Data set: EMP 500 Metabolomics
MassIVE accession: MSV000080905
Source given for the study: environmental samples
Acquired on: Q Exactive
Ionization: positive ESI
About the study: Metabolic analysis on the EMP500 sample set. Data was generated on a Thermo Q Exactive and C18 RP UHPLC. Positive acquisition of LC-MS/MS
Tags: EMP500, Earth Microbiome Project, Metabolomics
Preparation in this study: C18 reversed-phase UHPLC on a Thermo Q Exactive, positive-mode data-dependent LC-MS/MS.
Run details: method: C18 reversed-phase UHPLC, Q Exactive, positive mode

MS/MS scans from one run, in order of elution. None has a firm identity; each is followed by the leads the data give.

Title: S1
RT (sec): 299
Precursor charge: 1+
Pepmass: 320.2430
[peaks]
195.1357 | 10
149.0576 | 5
145.0861 | 49 C7H13O3+ loss of C9H21NO2
89.0234 | 100 C3H5O3+
71.0131 | 11 C3H3O2+
57.0704 | 11 C4H9+
Assignment: Tentatively dibutyl 2-butoxybutanedioate, CCCCOC(=O)CC(OCCCC)C(=O)OCCCC (C16H30O5, [M+NH4]+). (p = 0.54).
Candidates for C16H30O5 [M+NH4]+, with the chance of each: 0.54 dibutyl 2-butoxybutanedioate, CCCCOC(=O)CC(OCCCC)C(=O)OCCCC; 0.15 bis(2-methylpropyl) 2-(2-methylpropoxy)butanedioate, CC(C)COC(=O)CC(OCC(C)C)C(=O)OCC(C)C; 0.04 bis(2-methylpropyl) 2-butoxybutanedioate, CCCCOC(CC(=O)OCC(C)C)C(=O)OCC(C)C; 0.27 not listed

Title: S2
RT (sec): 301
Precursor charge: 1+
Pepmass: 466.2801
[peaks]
389.2326 | 7 C23H33O5+ loss of C2H7NO2
305.1743 | 11 C18H25O4+ loss of C7H15NO3
287.1638 | 5 C18H23O3+ loss of C7H17NO4
259.1691 | 4 C17H23O2+
241.1676 | 2
225.1446 | 6
225.1123 | 20 C12H17O4+
224.1410 | 100 C13H20O3+•
209.1173 | 7 C12H17O3+
203.1068 | 2
183.1018 | 38 C10H15O3+
181.1225 | 24 C11H17O2+
166.0990 | 11 C10H14O2+•
165.0912 | 2
127.0390 | 2
69.0702 | 5 C5H9+
57.0704 | 15 C4H9+
Assignment: Likely formula C25H36O7 ([M+NH4]+, ion C25H40NO7+). (p = 0.78)

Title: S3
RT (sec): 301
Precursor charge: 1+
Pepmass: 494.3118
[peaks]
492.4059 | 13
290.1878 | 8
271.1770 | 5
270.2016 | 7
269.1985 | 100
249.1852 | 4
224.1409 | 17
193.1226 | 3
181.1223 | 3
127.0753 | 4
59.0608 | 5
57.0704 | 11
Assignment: Fragments with one fitting formula: 57.0704 C4H9+. Tentative formulas, best first: C27H44NO7+ 0.48.

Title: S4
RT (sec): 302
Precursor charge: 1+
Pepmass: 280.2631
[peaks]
280.2634 | 68 C18H34NO+ (precursor)
263.2370 | 84 C18H31O+ loss of NH3
245.2264 | 73 C18H29+ loss of H2O + NH3
179.1796 | 15 C13H23+ loss of C5H11NO
175.1481 | 14
165.1641 | 15 C12H21+ loss of C6H13NO
163.1485 | 23 C12H19+ loss of C6H15NO
161.1328 | 23
151.1482 | 16 C11H19+ loss of C7H15NO
149.1328 | 22 C11H17+ loss of C7H17NO
149.0230 | 11
147.1169 | 26 C11H15+ loss of C7H19NO
137.1324 | 21 C10H17+ loss of C8H17NO
135.1170 | 24 C10H15+ loss of C8H19NO
133.1013 | 32 C10H13+ loss of C8H21NO
128.1070 | 13 C7H14NO+ loss of C11H20
123.1169 | 37 C9H15+ loss of C9H19NO
121.1012 | 29 C9H13+ loss of C9H21NO
119.0856 | 17 C9H11+ loss of C9H23NO
114.0915 | 17 C6H12NO+ loss of C12H22
111.1169 | 13 C8H15+ loss of C10H19NO
111.0807 | 13 C7H11O+ loss of C11H23N
109.1013 | 64 C8H13+ loss of C10H21NO
107.0858 | 20 C8H11+ loss of C10H23NO
105.0701 | 13 C8H9+ loss of C10H25NO
100.0758 | 19 C5H10NO+ loss of C13H24
97.1013 | 42 C7H13+ loss of C11H21NO
95.0856 | 100 C7H11+ loss of C11H23NO
93.0702 | 18 C7H9+ loss of C11H25NO
83.0857 | 54 C6H11+ loss of C12H23NO
81.0701 | 87 C6H9+ loss of C12H25NO
71.0860 | 12 C5H11+
69.0702 | 52 C5H9+
67.0546 | 47 C5H7+
57.0704 | 29 C4H9+
55.0548 | 27 C4H7+
Assignment: A weak lead: FA 18:2 amide, C18H33NO, [M+H]+. (p = 0.66)

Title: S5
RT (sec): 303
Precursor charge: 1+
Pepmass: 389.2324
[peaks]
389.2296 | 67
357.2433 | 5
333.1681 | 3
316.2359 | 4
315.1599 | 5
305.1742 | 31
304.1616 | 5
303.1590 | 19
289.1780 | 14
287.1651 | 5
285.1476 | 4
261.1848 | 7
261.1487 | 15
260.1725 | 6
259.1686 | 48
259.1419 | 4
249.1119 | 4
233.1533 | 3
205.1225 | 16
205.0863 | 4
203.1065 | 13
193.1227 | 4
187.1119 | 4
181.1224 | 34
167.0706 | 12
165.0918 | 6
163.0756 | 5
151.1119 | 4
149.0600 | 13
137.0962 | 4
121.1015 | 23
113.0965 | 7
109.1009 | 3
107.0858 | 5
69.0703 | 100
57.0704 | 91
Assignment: Tentative formulas, best first: C23H33O5+ 0.85. Assuming C23H33O5+: peaks explained: 315.1599 C19H23O4+, 305.1742 C18H25O4+, 303.1590 C18H23O4+, 287.1651 C18H23O3+, 261.1848 C17H25O2+, 261.1487 C16H21O3+, 259.1686 C17H23O2+, 205.1225 C13H17O2+, 205.0863 C12H13O3+, 203.1065 C13H15O2+, 187.1119 C13H15O+, 181.1224 C11H17O2+, 167.0706 C9H11O3+, 165.0918 C10H13O2+, 163.0756 C10H11O2+, 149.0600 C9H9O2+, 137.0962 C9H13O+, 121.1015 C9H13+, 113.0965 C7H13O+, 107.0858 C8H11+, 69.0703 C5H9+, 57.0704 C4H9+.

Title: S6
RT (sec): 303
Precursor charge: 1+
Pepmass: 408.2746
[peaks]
307.1902 | 16 C18H27O4+ loss of C5H11NO
290.1831 | 5
289.1797 | 33 C18H25O3+ loss of C5H13NO2
265.1804 | 9 C16H25O3+ loss of C7H13NO2
233.1177 | 27 C14H17O3+ loss of C9H21NO2
223.1345 | 3
205.1228 | 23 C13H17O2+
197.1539 | 2
135.0806 | 8 C9H11O+
127.0757 | 5 C7H11O2+
58.0738 | 5
57.0704 | 100 C4H9+
Assignment: Likely formula C23H34O5 ([M+NH4]+, ion C23H38NO5+). (p = 0.87)

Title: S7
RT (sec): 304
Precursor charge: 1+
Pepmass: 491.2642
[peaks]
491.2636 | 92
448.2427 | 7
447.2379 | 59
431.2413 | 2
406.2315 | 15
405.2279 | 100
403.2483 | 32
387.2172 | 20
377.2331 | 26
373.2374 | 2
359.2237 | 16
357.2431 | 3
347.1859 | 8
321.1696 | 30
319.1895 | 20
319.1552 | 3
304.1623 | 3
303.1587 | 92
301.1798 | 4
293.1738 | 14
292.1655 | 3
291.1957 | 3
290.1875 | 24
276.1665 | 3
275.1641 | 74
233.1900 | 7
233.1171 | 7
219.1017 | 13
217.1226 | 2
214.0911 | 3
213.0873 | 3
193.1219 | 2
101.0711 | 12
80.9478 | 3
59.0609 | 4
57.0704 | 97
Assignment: Mass differences fit C5H8O4 to 359.2237. Tentative formulas, best first: C27H39O8+ 0.80. Assuming C27H39O8+: fragment formulas: 447.2379 C25H35O7+, 405.2279 C23H33O6+, 403.2483 C24H35O5+, 387.2172 C23H31O5+, 377.2331 C22H33O5+, 359.2237 C22H31O4+, 347.1859 C20H27O5+, 321.1696 C18H25O5+, 319.1895 C19H27O4+, 303.1587 C18H23O4+, 301.1798 C19H25O3+, 293.1738 C17H25O4+, 275.1641 C17H23O3+, 233.1900 C16H25O+, 233.1171 C14H17O3+, 219.1017 C13H15O3+, 57.0704 C4H9+.

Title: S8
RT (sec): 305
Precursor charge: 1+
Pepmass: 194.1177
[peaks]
194.1177 | 100 C11H16NO2+ (precursor)
136.0478 | 2
135.0442 | 54 C8H7O2+ loss of C3H9N
107.0490 | 3 C7H7O+ loss of C4H9NO
89.0600 | 2
58.0656 | 19 C3H8N+ loss of C8H8O2
Assignment: Likely formula C11H16NO2 ([M]+, ion C11H16NO2+). (p = 0.88).
Candidates for C11H16NO2 [M]+, with the chance of each: 0.57 (4-carboxyphenyl)methyl-trimethylazanium, C[N+](C)(C)Cc1ccc(C(=O)O)cc1; 0.06 (3-carboxyphenyl)methyl-trimethylazanium, C[N+](C)(C)Cc1cccc(C(=O)O)c1; 0.37 not listed

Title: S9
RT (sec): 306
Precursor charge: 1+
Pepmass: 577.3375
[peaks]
531.3328 | 8 C31H47O7+ loss of CH2O2
471.3087 | 4 C29H43O5+ loss of C3H6O4
447.3457 | 4 C28H47O4+ loss of C4H2O5
427.2849 | 6 C27H39O4+ loss of C5H10O5
415.2469 | 2
385.2383 | 6 C24H33O4+ loss of C8H16O5
369.2443 | 5 C24H33O3+
347.1865 | 10 C20H27O5+
343.2278 | 5 C22H31O3+
331.1900 | 4
329.1745 | 4
315.2314 | 2
315.1594 | 6 C19H23O4+
313.1792 | 4
303.1232 | 4 C17H19O5+
302.1826 | 7
301.1795 | 67 C19H25O3+
291.1224 | 7 C16H19O5+
285.1850 | 5 C19H25O2+
283.1692 | 3
275.1642 | 4 C17H23O3+
273.1847 | 9 C18H25O2+
263.1278 | 14 C15H19O4+
245.1174 | 24 C15H17O3+
229.1232 | 3
227.1071 | 3
225.1485 | 3
219.0652 | 3
217.1227 | 13 C14H17O2+
207.0653 | 2
203.1065 | 2
201.1275 | 3
199.1121 | 4 C14H15O+
189.0551 | 6 C11H9O3+
58.0737 | 2
57.0704 | 100 C4H9+
Assignment: Likely formula C32H48O9 ([M+H]+, ion C32H49O9+). (p = 0.86)

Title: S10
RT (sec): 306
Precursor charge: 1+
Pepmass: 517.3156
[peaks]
447.3464 | 3
385.2375 | 6 C24H33O4+ loss of C6H12O3
347.1860 | 12 C20H27O5+ loss of C10H18O2
343.2259 | 2
329.1742 | 4
302.1828 | 11
301.1795 | 100 C19H25O3+
291.1227 | 7 C16H19O5+
275.1642 | 5 C17H23O3+
273.1849 | 8 C18H25O2+
263.1278 | 18 C15H19O4+
246.1208 | 2
245.1174 | 29 C15H17O3+
231.1384 | 3
227.1071 | 3
217.1227 | 17 C14H17O2+
207.0657 | 3
201.1274 | 2
199.1119 | 6 C14H15O+
189.0549 | 8 C11H9O3+
159.0806 | 3
57.0704 | 77 C4H9+
Assignment: Best ion formula, uncertain: C30H45O7+. This ion alone may not settle the call. (p = 0.89)

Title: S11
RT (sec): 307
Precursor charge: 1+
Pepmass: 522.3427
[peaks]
505.3190 | 4 C29H45O7+ loss of NH3
329.1751 | 5
302.7664 | 3
274.1156 | 4
273.1118 | 95 C16H17O4+
269.9581 | 3
263.1284 | 10 C15H19O4+
255.1021 | 3
245.1179 | 23 C15H17O3+
231.1017 | 18 C14H15O3+
228.9068 | 4
227.1078 | 4 C15H15O2+
217.1231 | 17 C14H17O2+
209.0965 | 3
207.1019 | 5 C12H15O3+
203.1080 | 3
193.1230 | 4
147.0064 | 3
103.0757 | 3
80.9480 | 4
73.0652 | 2
59.0608 | 10
57.0704 | 100 C4H9+
Assignment: Likely formula C29H44O7 ([M+NH4]+, ion C29H48NO7+). (p = 0.79)

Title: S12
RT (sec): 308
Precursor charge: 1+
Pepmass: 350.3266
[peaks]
152.0999 | 3
151.0967 | 100 C6H15O4+ loss of C13H29N
133.0861 | 12
107.0704 | 6 C4H11O3+
89.0599 | 87
85.1014 | 3
71.0859 | 4 C5H11+
57.0704 | 6 C4H9+
Assignment: [M+NH4]+ of C19H40O4; a weak lead is 2-[2-(2-tridecoxyethoxy)ethoxy]ethanol, CCCCCCCCCCCCCOCCOCCOCCO or something close to it. (p = 0.57).
Candidates for C19H40O4 [M+NH4]+, with the chance of each: 0.57 2-[2-(2-tridecoxyethoxy)ethoxy]ethanol, CCCCCCCCCCCCCOCCOCCOCCO; 0.07 2-[2-[2-(11-methyldodecoxy)ethoxy]ethoxy]ethanol, CC(C)CCCCCCCCCCOCCOCCOCCO; 0.36 not listed

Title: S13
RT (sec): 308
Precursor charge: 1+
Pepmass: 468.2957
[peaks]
447.3470 | 4
408.2449 | 3
392.2514 | 2
391.2484 | 18 C23H35O5+ loss of C2H7NO2
347.2223 | 15 C21H31O4+ loss of C4H11NO3
307.1899 | 11 C18H27O4+ loss of C7H15NO3
291.1580 | 3
289.1793 | 5 C18H25O3+ loss of C7H17NO4
279.1591 | 2
278.1826 | 4
277.1796 | 51 C17H25O3+ loss of C8H17NO4
276.1721 | 4
266.1831 | 4
265.1797 | 47 C16H25O3+
263.1640 | 6 C16H23O3+
261.1486 | 3
247.1695 | 6 C16H23O2+
235.0965 | 5 C13H15O4+
221.1525 | 3
221.1178 | 3
209.1172 | 4 C12H17O3+
207.1018 | 18 C12H15O3+
205.1584 | 3
194.1267 | 2
193.1225 | 25 C12H17O2+
191.1070 | 6 C12H15O2+
181.1225 | 7 C11H17O2+
179.1069 | 10 C11H15O2+
151.0392 | 2
127.0755 | 39 C7H11O2+
113.0960 | 3
97.0651 | 4
69.0702 | 9 C5H9+
58.0738 | 3
57.0704 | 100 C4H9+
Assignment: Likely formula C25H38O7 ([M+NH4]+, ion C25H42NO7+). (p = 0.83)

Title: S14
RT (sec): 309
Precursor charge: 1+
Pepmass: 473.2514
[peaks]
473.2512 | 100 C25H38NaO7+ (precursor)
447.3479 | 2
414.2332 | 2
413.2299 | 12 C23H34NaO5+ loss of C2H4O2
385.2383 | 1
328.1649 | 1
307.1901 | 4
301.1400 | 2 C16H22NaO4+ loss of C9H16O3
300.1674 | 1
299.1614 | 7 C17H24NaO3+ loss of C8H14O4
288.1653 | 2
287.1617 | 28 C16H24NaO3+ loss of C9H14O4
277.1790 | 5
266.1833 | 2
265.1799 | 19 C16H25O3+
263.1645 | 2 C16H23O3+
209.1174 | 2 C12H17O3+
207.1021 | 3 C12H15O3+
201.0893 | 1
193.1226 | 9 C12H17O2+
191.1069 | 2 C12H15O2+
181.1223 | 6 C11H17O2+
179.1065 | 1
163.1117 | 1
149.0575 | 12 C7H10NaO2+
135.1172 | 1
127.0754 | 17 C7H11O2+
109.0647 | 1
83.0857 | 1
80.9481 | 1
69.0703 | 5 C5H9+
57.0704 | 32 C4H9+
Assignment: Likely formula C25H38O7 ([M+Na]+, ion C25H38NaO7+). (p = 0.87)

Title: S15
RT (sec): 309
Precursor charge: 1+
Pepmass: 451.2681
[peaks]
447.3487 | 4
374.2408 | 6
373.2373 | 11 C23H33O4+ loss of C2H6O3
356.2311 | 11
355.2273 | 26 C23H31O3+ loss of C2H8O4
347.2220 | 7 C21H31O4+ loss of C4H8O3
307.1902 | 3
290.1836 | 7
289.1797 | 22 C18H25O3+ loss of C7H14O4
277.1797 | 11 C17H25O3+ loss of C8H14O4
271.1688 | 4
265.1797 | 11 C16H25O3+ loss of C9H14O4
263.1638 | 3
247.1693 | 2
233.1175 | 8 C14H17O3+
221.1180 | 3
217.1228 | 3
207.1023 | 5 C12H15O3+
206.1258 | 4
205.1226 | 14 C13H17O2+
193.1224 | 9 C12H17O2+
193.0859 | 3
183.1015 | 3
181.1586 | 3
179.1072 | 4 C11H15O2+
165.0916 | 4 C10H13O2+
153.0546 | 5 C8H9O3+
149.0960 | 2
127.0755 | 9 C7H11O2+
101.0711 | 4
99.0806 | 23 C6H11O+
97.1013 | 2
97.0648 | 6 C6H9O+
69.0702 | 4 C5H9+
58.0737 | 5
57.0704 | 100 C4H9+
Assignment: Likely formula C25H38O7 ([M+H]+, ion C25H39O7+). This ion alone may not settle the call. (p = 0.82)
